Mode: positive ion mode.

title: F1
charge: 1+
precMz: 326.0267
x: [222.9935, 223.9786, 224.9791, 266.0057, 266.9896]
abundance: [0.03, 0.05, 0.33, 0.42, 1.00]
Candidate ion formulas, none certain: C14H7F3NO5+ (89% of fragment height); C12H12N3O4S2+ (96% of fragment height). Precursor loses C2H4O2 to 266.0057. Observed at 5158 s.

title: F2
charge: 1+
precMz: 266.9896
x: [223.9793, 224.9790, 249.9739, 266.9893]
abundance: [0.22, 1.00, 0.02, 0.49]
Likely inorganic or metal-containing ion. Confidence 0.80. Observed at 5149 s.

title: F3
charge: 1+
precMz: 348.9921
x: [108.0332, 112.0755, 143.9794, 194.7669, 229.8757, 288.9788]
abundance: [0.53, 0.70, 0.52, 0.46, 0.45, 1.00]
Likely inorganic or metal-containing ion. Confidence 0.65. Observed at 5145 s.

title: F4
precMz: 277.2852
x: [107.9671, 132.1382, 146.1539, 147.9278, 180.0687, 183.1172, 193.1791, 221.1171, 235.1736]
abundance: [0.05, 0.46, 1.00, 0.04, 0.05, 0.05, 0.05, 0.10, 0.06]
Fragments with one fitting formula: 146.1539 C8H20NO+, 132.1382 C7H18NO+. Observed at 5129 s.

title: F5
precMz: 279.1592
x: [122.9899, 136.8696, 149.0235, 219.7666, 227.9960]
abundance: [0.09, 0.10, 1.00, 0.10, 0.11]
Ion C16H23O4+, likely [M+H]+ of C16H22O4; structure open. Confidence 0.79. Observed at 5153 s.
Candidates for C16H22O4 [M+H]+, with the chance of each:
- 0.30 Dibutyl phthalate, CCCCOC(=O)c1ccccc1C(=O)OCCCC
- 0.05 Diisobutyl phthalate, CC(C)COC(=O)c1ccccc1C(=O)OCC(C)C
- 0.05 Octyl hydrogen phthalate, CCCCCCCCOC(=O)c1ccccc1C(=O)O
- 0.60 something else
Peaks:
- 149.0235: C8H5O3+

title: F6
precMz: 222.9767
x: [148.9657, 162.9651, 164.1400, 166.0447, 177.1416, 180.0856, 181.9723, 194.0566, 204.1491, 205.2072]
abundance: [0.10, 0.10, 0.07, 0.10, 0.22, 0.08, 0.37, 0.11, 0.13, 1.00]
Likely inorganic or metal-containing ion. A better scan would help confirm this. Confidence 0.78. Observed at 5164 s.

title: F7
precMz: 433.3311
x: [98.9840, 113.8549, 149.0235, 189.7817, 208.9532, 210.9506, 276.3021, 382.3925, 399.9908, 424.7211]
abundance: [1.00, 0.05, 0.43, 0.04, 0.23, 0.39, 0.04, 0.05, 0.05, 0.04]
Ion formula probably C27H45O4+. A better scan would help confirm this. Much of the strong signal is not assigned to this ion. Observed at 5138 s.

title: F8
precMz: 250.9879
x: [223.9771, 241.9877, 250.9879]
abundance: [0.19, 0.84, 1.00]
Likely inorganic or metal-containing ion. A better scan would help confirm this. Confidence 0.78. Observed at 5188 s.

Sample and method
Source: Homo sapiens
Instrument: LTQ Orbitrap Velos
Treatment: icMERS-CoV infection
Time: 0 h
Method: lipidomics LC-MS/MS, positive mode, HSS T3, LTQ Orbitrap Velos
Material: primary lung fibroblasts
Study: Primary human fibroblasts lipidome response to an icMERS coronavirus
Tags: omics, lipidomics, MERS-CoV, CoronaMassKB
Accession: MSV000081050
